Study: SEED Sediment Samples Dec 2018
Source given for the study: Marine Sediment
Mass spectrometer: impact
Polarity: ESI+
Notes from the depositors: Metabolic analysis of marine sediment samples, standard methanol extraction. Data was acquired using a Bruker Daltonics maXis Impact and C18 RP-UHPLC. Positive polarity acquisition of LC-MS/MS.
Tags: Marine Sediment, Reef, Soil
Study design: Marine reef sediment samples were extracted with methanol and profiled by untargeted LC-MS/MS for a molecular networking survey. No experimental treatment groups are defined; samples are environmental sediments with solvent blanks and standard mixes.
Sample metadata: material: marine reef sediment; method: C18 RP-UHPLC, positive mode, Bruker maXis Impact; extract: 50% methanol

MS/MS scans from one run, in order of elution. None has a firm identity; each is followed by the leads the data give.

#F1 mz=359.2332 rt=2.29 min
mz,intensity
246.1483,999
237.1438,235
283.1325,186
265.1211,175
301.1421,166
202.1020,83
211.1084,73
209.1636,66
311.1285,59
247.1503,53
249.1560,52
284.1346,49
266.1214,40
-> Formula candidates: C21H31N2O3+ 0.12.

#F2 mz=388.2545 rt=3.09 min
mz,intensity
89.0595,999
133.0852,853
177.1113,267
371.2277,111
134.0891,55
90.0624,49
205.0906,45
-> [M+NH4]+ of C16H34O9, probably Octaethylene glycol, OCCOCCOCCOCCOCCOCCOCCOCCO. (p = 0.90).
Candidates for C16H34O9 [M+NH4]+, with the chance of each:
Octaethylene glycol, OCCOCCOCCOCCOCCOCCOCCOCCO, p=0.90
not listed, p=0.10
Peaks:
371.2277: C16H35O9+ (loss of NH3)
177.1113: C8H17O4+ (*CCOCCOCCOCCO)
133.0852: C6H13O3+ (*CCOCCOCCO)
89.0595: C4H9O2+ (*CCOCCO)

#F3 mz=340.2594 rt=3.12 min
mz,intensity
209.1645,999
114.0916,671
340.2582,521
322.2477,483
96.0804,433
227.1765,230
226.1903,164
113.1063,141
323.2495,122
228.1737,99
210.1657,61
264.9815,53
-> [M+H]+ of C18H33N3O3, probably O=C1CCCCCNC(=O)CCCCCNC(=O)CCCCCN1. (p = 0.74).
Candidates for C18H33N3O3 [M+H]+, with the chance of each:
O=C1CCCCCNC(=O)CCCCCNC(=O)CCCCCN1, p=0.74
not listed, p=0.26
Peaks:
340.2582: C18H34N3O3+ (precursor)
322.2477: C18H32N3O2+ (loss of H2O)
228.1737: C16H22N+
226.1903: C12H24N3O+
209.1645: C12H21N2O+
114.0916: C6H12NO+
113.1063: C6H13N2+
96.0804: C6H10N+

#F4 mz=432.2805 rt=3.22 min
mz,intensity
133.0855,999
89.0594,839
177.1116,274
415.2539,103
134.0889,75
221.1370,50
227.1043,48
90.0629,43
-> [M+NH4]+ of C18H38O10, probably Nonaethylene glycol, OCCOCCOCCOCCOCCOCCOCCOCCOCCO. Likely class: Organooxygen compounds. (p = 0.88).
Candidates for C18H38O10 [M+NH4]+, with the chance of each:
Nonaethylene glycol, OCCOCCOCCOCCOCCOCCOCCOCCOCCO, p=0.88
not listed, p=0.12
Peaks:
415.2539: C18H39O10+ (loss of NH3)
177.1116: C8H17O4+ (*CCOCCOCCOCCO)
133.0855: C6H13O3+ (*CCOCCOCCO)
89.0594: C4H9O2+ (*CCOCCO)

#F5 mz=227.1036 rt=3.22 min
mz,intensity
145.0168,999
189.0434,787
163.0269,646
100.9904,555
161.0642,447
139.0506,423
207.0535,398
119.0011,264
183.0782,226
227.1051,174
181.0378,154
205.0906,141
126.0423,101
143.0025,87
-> By mass alone: 139.0506 C6H7N2O2+.

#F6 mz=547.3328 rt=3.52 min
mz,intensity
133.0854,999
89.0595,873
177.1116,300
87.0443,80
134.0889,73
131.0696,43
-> [M+H]+ of C24H50O13, probably dodecaethylene glycol, OCCOCCOCCOCCOCCOCCOCCOCCOCCOCCOCCOCCO. (p = 0.83).
Candidates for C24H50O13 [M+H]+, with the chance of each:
dodecaethylene glycol, OCCOCCOCCOCCOCCOCCOCCOCCOCCOCCOCCOCCO, p=0.83
not listed, p=0.17
Peaks:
177.1116: C8H17O4+ (*CCOCCOCCOCCO)
133.0854: C6H13O3+ (*CCOCCOCCO)
131.0696: C6H11O3+
89.0595: C4H9O2+ (*CCOCCO)
87.0443: C4H7O2+

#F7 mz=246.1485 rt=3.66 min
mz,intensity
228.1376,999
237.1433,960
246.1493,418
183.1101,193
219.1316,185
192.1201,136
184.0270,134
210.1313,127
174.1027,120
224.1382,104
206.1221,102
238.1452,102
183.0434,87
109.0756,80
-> Neutral losses: H2O to 228.1376. By mass alone: 174.1027 C10H12N3+, 109.0756 C6H9N2+.

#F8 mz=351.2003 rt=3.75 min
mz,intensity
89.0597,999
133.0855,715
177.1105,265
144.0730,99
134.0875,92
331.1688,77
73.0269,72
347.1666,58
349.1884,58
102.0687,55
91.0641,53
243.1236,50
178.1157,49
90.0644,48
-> By mass alone: 133.0855 C6H13O3+, 89.0597 C4H9O2+. Possible markers: 133.0855 (polyethylene glycol unit), 89.0597 (polyethylene glycol unit).

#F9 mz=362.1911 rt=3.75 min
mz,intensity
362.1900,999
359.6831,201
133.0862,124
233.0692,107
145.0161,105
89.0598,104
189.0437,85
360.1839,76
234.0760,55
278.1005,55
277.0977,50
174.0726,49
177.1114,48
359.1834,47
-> By mass alone: 133.0862 C6H13O3+, 89.0598 C4H9O2+. Possible markers: 133.0862 (polyethylene glycol unit), 89.0598 (polyethylene glycol unit).

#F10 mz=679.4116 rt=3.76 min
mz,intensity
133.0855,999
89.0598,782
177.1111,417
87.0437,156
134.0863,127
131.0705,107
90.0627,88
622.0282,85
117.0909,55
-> Tentatively HO-PEG15-OH, OCCOCCOCCOCCOCCOCCOCCOCCOCCOCCOCCOCCOCCOCCOCCO (C30H62O16, [M+H]+). (p = 0.67).
Candidates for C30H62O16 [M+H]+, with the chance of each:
HO-PEG15-OH, OCCOCCOCCOCCOCCOCCOCCOCCOCCOCCOCCOCCOCCOCCOCCO, p=0.67
not listed, p=0.33
Peaks:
177.1111: C8H17O4+
133.0855: C6H13O3+
131.0705: C6H11O3+
117.0909: C6H13O2+
89.0598: C4H9O2+
87.0437: C4H7O2+

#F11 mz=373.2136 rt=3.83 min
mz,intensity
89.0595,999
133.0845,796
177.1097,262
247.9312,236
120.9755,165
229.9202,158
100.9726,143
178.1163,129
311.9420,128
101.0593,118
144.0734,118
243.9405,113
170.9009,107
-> By mass alone: 101.0593 C5H9O2+, 89.0595 C4H9O2+. Possible markers: 89.0595 (polyethylene glycol unit).

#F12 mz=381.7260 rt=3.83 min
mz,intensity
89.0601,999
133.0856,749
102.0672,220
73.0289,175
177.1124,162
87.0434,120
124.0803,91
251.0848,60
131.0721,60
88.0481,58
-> By mass alone: 133.0856 C6H13O3+, 89.0601 C4H9O2+, 87.0434 C4H7O2+, 73.0289 C3H5O2+. Possible markers: 133.0856 (polyethylene glycol unit), 89.0601 (polyethylene glycol unit).

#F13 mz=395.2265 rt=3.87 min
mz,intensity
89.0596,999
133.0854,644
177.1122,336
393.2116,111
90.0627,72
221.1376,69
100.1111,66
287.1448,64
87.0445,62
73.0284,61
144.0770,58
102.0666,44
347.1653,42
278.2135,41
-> Likely magnesium adduct ion: MgC18H33N3O5+. (p = 0.52)

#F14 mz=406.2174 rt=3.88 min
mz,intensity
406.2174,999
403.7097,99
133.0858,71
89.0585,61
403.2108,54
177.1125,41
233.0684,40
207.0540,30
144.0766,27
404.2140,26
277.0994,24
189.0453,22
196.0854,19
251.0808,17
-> By mass alone: 144.0766 C5H10N3O2+, 133.0858 C6H13O3+. Possible markers: 133.0858 (polyethylene glycol unit).

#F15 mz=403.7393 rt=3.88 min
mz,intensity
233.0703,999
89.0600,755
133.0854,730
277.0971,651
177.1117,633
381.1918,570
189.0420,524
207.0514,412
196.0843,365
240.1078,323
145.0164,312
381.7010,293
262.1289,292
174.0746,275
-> By mass alone: 133.0854 C6H13O3+, 89.0600 C4H9O2+. Possible markers: 133.0854 (polyethylene glycol unit), 89.0600 (polyethylene glycol unit).

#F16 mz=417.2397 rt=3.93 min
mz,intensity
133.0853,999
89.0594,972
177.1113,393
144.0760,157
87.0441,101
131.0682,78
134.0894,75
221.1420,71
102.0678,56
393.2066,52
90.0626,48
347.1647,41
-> Likely magnesium adduct ion: MgC13H37N4O9+. (p = 0.59)

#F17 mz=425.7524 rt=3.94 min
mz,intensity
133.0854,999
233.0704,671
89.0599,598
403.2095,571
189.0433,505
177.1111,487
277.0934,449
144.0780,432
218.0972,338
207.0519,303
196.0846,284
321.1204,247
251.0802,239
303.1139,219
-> By mass alone: 133.0854 C6H13O3+, 89.0599 C4H9O2+. Possible markers: 133.0854 (polyethylene glycol unit), 89.0599 (polyethylene glycol unit).

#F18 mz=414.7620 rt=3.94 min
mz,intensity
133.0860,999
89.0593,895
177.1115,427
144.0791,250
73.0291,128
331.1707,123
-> By mass alone: 133.0860 C6H13O3+, 89.0593 C4H9O2+. Possible markers: 133.0860 (polyethylene glycol unit), 89.0593 (polyethylene glycol unit).

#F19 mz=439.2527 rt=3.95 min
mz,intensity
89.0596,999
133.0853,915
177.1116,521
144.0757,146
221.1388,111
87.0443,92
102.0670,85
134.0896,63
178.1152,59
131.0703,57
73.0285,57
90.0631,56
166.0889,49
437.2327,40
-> By mass alone: 131.0703 C6H11O3+, 89.0596 C4H9O2+, 87.0443 C4H7O2+, 73.0285 C3H5O2+. Possible markers: 89.0596 (polyethylene glycol unit). Formula candidates: C20H39O10+ 0.18.

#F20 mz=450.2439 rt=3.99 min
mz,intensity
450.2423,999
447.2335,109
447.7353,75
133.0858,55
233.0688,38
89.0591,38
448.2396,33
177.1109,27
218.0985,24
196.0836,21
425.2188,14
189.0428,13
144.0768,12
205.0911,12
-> By mass alone: 144.0768 C5H10N3O2+, 133.0858 C6H13O3+, 89.0591 C4H9O2+. Possible markers: 133.0858 (polyethylene glycol unit), 89.0591 (polyethylene glycol unit).

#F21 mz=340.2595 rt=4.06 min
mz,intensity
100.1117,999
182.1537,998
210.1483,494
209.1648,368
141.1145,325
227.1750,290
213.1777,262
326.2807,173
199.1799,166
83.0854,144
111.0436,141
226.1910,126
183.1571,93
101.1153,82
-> Best ion formula, uncertain: C18H34N3O3+. (p = 0.61).
Candidates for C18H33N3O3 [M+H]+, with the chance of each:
O=C1CCCCCNC(=O)CCCCC(=O)NCCCCCCN1 (in silico), p=0.23
not listed, p=0.77
Peaks:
227.1750: C12H23N2O2+
226.1910: C12H24N3O+
210.1483: C12H20NO2+
209.1648: C12H21N2O+
199.1799: C11H23N2O+
182.1537: C11H20NO+
111.0436: C6H7O2+
100.1117: C6H14N+
83.0854: C6H11+

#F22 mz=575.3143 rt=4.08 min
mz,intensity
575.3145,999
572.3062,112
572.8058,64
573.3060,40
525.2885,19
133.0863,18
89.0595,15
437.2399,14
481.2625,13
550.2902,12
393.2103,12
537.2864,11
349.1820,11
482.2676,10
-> By mass alone: 133.0863 C6H13O3+, 89.0595 C4H9O2+. Possible markers: 133.0863 (polyethylene glycol unit).

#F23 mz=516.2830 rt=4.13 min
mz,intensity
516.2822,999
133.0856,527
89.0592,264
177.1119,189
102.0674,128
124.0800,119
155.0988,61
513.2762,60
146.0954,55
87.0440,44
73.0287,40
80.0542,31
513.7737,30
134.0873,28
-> Tentatively CCCCCCCCCCCCOCCOCCOCCOC(=O)CC(C(=O)O)S(=O)(=O)O or a related isomer (C22H42O10S, [M+NH4]+). A better scan would help confirm this. (p = 0.56).
Candidates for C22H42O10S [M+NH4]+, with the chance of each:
CCCCCCCCCCCCOCCOCCOCCOC(=O)CC(C(=O)O)S(=O)(=O)O, p=0.56
not listed, p=0.44
Peaks:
516.2822: C22H46NO10S+ (precursor)
177.1119: C8H17O4+
133.0856: C6H13O3+
89.0592: C4H9O2+
87.0440: C4H7O2+
73.0287: C3H5O2+

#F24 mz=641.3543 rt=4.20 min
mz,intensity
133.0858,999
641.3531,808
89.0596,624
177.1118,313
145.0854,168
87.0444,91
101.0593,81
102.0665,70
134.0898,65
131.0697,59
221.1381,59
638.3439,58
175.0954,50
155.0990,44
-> By mass alone: 145.0854 C7H13O3+, 133.0858 C6H13O3+, 131.0697 C6H11O3+, 101.0593 C5H9O2+, 89.0596 C4H9O2+, 87.0444 C4H7O2+. Possible markers: 133.0858 (polyethylene glycol unit), 89.0596 (polyethylene glycol unit).

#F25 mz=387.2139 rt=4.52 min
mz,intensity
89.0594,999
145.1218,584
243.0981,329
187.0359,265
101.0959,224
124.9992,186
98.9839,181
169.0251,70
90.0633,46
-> [M+H]+ of C16H35O8P, probably bis[2-(2-butoxyethoxy)ethyl] hydrogen phosphate, CCCCOCCOCCOP(=O)(O)OCCOCCOCCCC. (p = 0.70).
Candidates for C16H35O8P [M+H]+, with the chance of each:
bis[2-(2-butoxyethoxy)ethyl] hydrogen phosphate, CCCCOCCOCCOP(=O)(O)OCCOCCOCCCC, p=0.70
not listed, p=0.30
Peaks:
243.0981: C8H20O6P+ (*OP(=O)(O)OCCOCCOCCCC)
187.0359: C4H12O6P+
169.0251: C4H10O5P+
145.1218: C8H17O2+ (*CCOCCOCCCC)
124.9992: C2H6O4P+
101.0959: C6H13O+ (*CCOCCCC)
98.9839: H4O4P+
89.0594: C4H9O2+

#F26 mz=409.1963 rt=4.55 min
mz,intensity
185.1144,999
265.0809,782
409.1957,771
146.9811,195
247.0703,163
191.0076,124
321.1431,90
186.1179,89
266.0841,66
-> Tentatively bis[2-(2-butoxyethoxy)ethyl] hydrogen phosphate, CCCCOCCOCCOP(=O)(O)OCCOCCOCCCC (C16H35O8P, [M+Na]+). (p = 0.69).
Candidates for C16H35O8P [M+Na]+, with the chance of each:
bis[2-(2-butoxyethoxy)ethyl] hydrogen phosphate, CCCCOCCOCCOP(=O)(O)OCCOCCOCCCC, p=0.69
not listed, p=0.31
Peaks:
409.1957: C16H35NaO8P+ (precursor)
321.1431: C12H27NaO6P+ (loss of C4H8O2)
265.0809: C8H19NaO6P+
247.0703: C8H17NaO5P+
191.0076: C4H9NaO5P+
185.1144: C8H18NaO3+
146.9811: C2H5NaO4P+

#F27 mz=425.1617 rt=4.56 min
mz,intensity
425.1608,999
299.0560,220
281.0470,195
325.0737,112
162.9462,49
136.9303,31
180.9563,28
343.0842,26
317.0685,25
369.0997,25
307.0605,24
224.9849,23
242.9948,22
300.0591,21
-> Reads as metal adduct ion. (p = 0.51)

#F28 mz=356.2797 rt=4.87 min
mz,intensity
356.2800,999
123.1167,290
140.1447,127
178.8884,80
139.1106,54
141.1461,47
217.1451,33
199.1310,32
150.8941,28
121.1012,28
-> The ion is C20H38NO4+. A better scan would help confirm this. (p = 0.98).
Peaks:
356.2800: C20H38NO4+ (precursor)
139.1106: C9H15O+
123.1167: C9H15+
121.1012: C9H13+

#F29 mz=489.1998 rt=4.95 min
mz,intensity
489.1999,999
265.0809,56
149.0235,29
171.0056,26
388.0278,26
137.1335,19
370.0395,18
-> Best ion formula, uncertain: C26H30N2NaO6+. A better scan would help confirm this. (p = 0.79).
Peaks:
489.1999: C26H30N2NaO6+ (precursor)
265.0809: C12H13N2O5+
149.0235: C8H5O3+
